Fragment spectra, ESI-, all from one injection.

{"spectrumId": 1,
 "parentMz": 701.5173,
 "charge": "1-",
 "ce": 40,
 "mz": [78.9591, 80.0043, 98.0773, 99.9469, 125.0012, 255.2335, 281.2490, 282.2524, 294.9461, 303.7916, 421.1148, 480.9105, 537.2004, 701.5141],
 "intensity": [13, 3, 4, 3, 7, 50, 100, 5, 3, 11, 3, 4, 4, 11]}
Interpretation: Candidate ion formulas, none certain: C39H74O8P-, score 0.78. The first would be C39H75O8P as [M-H]-. Assuming C39H74O8P-: assigned ions: 281.2490 C18H33O2-, 255.2335 C16H31O2-, 125.0012 C2H6O4P-, 78.9591 O3P-. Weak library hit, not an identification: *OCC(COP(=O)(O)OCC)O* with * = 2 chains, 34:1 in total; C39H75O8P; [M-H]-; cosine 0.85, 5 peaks. Retention time: 756 s.

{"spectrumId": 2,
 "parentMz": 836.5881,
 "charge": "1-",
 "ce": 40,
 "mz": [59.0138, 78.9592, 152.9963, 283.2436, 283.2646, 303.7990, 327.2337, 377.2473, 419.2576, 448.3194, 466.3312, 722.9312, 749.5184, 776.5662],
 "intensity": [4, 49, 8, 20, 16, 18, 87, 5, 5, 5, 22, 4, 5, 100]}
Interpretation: The ion is C47H83NO9P-. Confidence 0.99. Retention time: 757 s.
Assigned peaks: 448.3194 C23H47NO5P-; 419.2576 C21H40O6P-; 377.2473 C19H38O5P-; 327.2337 C22H31O2-; 283.2646 C18H35O2-; 283.2436 C21H31-; 152.9963 C3H6O5P-; 78.9592 O3P-; 59.0138 C2H3O2-

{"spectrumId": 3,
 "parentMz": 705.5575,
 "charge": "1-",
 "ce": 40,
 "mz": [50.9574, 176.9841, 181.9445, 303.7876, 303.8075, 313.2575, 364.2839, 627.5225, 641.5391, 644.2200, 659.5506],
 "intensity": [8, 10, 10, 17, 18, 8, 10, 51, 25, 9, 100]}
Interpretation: Losses from the precursor: CH2O2 to 659.5506, CH2O2 + H2O to 641.5391. Candidate ion formulas, none certain: C38H78N2O7P-, score 0.10. Retention time: 757 s.

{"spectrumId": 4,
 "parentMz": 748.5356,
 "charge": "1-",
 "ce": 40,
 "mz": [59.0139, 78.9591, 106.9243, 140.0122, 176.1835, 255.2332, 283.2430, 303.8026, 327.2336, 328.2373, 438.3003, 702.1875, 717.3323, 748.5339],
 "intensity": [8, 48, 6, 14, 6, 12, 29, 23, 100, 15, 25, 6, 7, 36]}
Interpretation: A weak lead: PE O-38:6, C43H76NO7P, [M-H]-. Confidence 0.53. Retention time: 758 s.
Assigned peaks: 748.5339 precursor; 327.2336 C22H31O2-; 283.2430 C21H31-; 255.2332 C16H31O2-; 140.0122 C2H7NO4P-; 78.9591 O3P-; 59.0139 C2H3O2-

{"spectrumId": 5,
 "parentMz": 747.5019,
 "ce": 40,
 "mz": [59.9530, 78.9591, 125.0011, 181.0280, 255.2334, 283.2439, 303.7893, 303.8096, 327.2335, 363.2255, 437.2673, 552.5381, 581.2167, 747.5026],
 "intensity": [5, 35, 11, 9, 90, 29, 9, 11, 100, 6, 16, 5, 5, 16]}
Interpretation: C43H72O8P-; most likely C43H73O8P as [M-H]-. No structure assigned. Confidence 0.95. Retention time: 760 s.
Assigned peaks: 747.5026 precursor; 437.2673 C21H42O7P-; 327.2335 C22H31O2-; 283.2439 C21H31-; 255.2334 C16H31O2-; 181.0280 C5H10O5P-; 125.0011 C2H6O4P-; 78.9591 O3P-
Structure candidates for C43H73O8P [M-H]-, most likely first: CCC=CCC=CCC=CCC=CCC=CCC=CCCC(=O)OC(COC(=O)CCCCCCCCCCCCCCC)COP(=O)(O)OCC 30%; CCC=CCC=CCC=CCC=CCC=CCCCC(=O)OC(COC(=O)CCCCCCCC=CCCCCCCCC)COP(=O)(O)OCC 12%; CCC=CCC=CCC=CCC=CCC=CCC=CCCC(=O)OCC(COP(=O)(O)OCC)OC(=O)CCCCCCCCCCCCCCC (in silico) 4%; none of these 54%

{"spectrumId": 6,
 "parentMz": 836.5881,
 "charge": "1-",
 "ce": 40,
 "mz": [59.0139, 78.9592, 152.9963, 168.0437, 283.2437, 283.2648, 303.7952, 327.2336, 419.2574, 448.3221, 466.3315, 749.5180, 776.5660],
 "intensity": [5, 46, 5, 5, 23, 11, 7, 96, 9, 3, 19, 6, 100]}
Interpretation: The ion is C47H83NO9P-. Confidence 0.99. Retention time: 760 s.
Assigned peaks: 419.2574 C21H40O6P-; 327.2336 C22H31O2-; 283.2648 C18H35O2-; 283.2437 C21H31-; 168.0437 C4H11NO4P-; 152.9963 C3H6O5P-; 78.9592 O3P-; 59.0139 C2H3O2-

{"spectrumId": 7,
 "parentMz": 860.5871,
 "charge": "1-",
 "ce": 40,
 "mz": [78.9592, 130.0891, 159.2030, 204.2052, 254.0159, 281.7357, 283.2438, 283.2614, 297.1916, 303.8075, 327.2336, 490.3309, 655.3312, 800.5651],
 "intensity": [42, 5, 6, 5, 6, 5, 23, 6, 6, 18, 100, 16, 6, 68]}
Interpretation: A weak lead: PC O-40:8, C48H82NO7P, [M+HCOO]-. Confidence 0.52. Retention time: 761 s.
Assigned peaks: 800.5651 C47H79NO7P- (loss of C2H4O2); 490.3309 C25H49NO6P-; 327.2336 C22H31O2-; 283.2438 C21H31-; 78.9592 O3P-

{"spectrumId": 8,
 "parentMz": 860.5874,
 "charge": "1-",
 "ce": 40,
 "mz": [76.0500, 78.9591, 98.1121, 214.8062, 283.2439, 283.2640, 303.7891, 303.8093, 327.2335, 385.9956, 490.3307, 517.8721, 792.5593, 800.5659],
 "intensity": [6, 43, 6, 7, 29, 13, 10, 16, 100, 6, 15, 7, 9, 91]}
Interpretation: A weak lead: PC O-40:8, C48H82NO7P, [M+HCOO]-. Confidence 0.52. Retention time: 765 s.
Assigned peaks: 792.5593 C45H79NO8P- (loss of C4H4O); 490.3307 C25H49NO6P-; 327.2335 C22H31O2-; 283.2640 C18H35O2-; 283.2439 C21H31-; 78.9591 O3P-

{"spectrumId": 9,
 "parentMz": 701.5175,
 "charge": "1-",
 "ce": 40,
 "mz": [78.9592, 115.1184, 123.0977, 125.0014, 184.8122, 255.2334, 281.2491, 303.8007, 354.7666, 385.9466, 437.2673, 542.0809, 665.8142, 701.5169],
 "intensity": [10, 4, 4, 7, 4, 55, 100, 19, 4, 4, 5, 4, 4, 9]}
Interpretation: Candidate ion formulas, none certain: C39H74O8P-, score 0.90. The first would be C39H75O8P as [M-H]-. Assuming C39H74O8P-: peaks explained: 437.2673 C21H42O7P-, 281.2491 C18H33O2-, 255.2334 C16H31O2-, 125.0014 C2H6O4P-, 78.9592 O3P-. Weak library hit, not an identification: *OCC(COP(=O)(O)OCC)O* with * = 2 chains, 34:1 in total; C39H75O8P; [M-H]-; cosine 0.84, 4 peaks. Retention time: 765 s.

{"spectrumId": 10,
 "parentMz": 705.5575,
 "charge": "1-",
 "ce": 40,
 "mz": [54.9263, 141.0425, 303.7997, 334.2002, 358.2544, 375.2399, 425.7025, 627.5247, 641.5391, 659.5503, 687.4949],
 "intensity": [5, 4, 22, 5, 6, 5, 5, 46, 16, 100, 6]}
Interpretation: Losses from the precursor: CH2O2 to 659.5503, CH2O2 + H2O to 641.5391. Candidate ion formulas, none certain: C40H73N4O6-, score 0.23; C38H78N2O7P-, score 0.13. Retention time: 767 s.

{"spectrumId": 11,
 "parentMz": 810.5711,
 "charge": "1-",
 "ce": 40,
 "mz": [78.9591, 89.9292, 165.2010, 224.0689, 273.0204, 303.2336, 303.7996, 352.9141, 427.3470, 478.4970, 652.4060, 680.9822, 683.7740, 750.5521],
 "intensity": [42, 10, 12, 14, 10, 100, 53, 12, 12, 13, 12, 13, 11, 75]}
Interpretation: Tentative composition C45H81NO9P-. Retention time: 767 s.

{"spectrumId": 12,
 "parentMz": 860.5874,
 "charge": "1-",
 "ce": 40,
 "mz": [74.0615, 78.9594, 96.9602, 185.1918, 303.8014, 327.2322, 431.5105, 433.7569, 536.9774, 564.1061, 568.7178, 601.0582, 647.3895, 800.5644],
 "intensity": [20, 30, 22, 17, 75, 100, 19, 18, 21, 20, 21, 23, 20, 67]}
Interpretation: Likely the lipid PC O-40:8 (C48H82NO7P, [M+HCOO]-). Confidence 0.74. Retention time: 770 s.
Assigned peaks: 800.5644 C47H79NO7P- (loss of C2H4O2); 185.1918 C12H25O-; 78.9594 O3P-; 74.0615 C3H8NO-

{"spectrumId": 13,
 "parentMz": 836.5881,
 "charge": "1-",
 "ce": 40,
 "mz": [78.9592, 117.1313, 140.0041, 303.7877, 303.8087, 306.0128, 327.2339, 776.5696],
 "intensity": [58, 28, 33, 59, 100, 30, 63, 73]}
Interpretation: The ion is C47H83NO9P-. A better scan would help confirm this. Retention time: 772 s.

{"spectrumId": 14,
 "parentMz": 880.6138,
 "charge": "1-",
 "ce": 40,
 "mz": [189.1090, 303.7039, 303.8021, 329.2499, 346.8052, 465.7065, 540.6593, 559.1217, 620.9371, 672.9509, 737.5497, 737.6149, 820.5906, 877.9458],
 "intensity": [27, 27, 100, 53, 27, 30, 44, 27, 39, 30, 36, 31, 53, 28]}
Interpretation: The ion is C49H87NO10P-. Some main peaks are unassigned, so the spectrum may be mixed. Retention time: 772 s.

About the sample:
Sample origin: Homo sapiens
MS platform: Thermo Q Exactive HF-X Orbitrap
Preparation in this study: Cells extracted with methanol:acetonitrile:water (2:2:1), dried, reconstituted in 50% methanol; UPLC BEH C18, positive and negative ESI, Q Exactive HF-X, full scan 70-1050 m/z with data-dependent MS/MS.
Material: monocytes (cultured cells)
Treatment: untreated control
Method: reversed phase C18, negative mode
Run details: sample source: Cultured cells; chromatography: Reversed phase; ACQUITY UPLC BEH C18 (100 x 2.1mm,1.7um)
Title: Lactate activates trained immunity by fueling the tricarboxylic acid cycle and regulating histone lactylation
